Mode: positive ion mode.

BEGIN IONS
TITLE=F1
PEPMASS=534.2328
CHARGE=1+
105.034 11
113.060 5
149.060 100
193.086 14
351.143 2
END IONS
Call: No formula scored well. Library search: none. RT = 314 s

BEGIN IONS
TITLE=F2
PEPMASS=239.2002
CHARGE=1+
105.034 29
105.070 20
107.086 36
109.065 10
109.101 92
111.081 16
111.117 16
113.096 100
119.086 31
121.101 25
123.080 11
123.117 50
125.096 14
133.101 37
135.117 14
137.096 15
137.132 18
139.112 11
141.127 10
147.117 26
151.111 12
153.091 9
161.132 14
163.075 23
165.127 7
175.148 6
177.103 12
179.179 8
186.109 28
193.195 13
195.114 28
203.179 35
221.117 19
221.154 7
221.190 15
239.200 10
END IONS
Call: By mass alone: 141.127 C9H17O+, 139.112 C9H15O+, 137.132 C10H17+, 137.096 C9H13O+, 135.117 C10H15+, 125.096 C8H13O+, 123.117 C9H15+, 123.080 C8H11O+, 113.096 C7H13O+, 111.117 C8H15+, 111.081 C7H11O+, 109.101 C8H13+, 109.065 C7H9O+, 107.086 C8H11+. No formula scored well. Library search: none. RT = 307 s

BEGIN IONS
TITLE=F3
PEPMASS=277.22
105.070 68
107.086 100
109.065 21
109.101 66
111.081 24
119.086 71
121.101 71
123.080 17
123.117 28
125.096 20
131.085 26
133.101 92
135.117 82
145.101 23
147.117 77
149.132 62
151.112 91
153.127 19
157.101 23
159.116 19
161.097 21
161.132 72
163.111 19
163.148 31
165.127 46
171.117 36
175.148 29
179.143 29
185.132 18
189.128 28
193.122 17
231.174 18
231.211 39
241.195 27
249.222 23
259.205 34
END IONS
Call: No formula scored well. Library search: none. RT = 313 s

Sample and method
Listed for the study as a whole: Homo sapiens, Felis catus
MS platform: qExactive
Method: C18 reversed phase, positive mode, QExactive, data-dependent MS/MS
Extract: 70% methanol swab extract
Data set: Fermentation Festival Samples GNPS
Keywords: Fermentation
Repository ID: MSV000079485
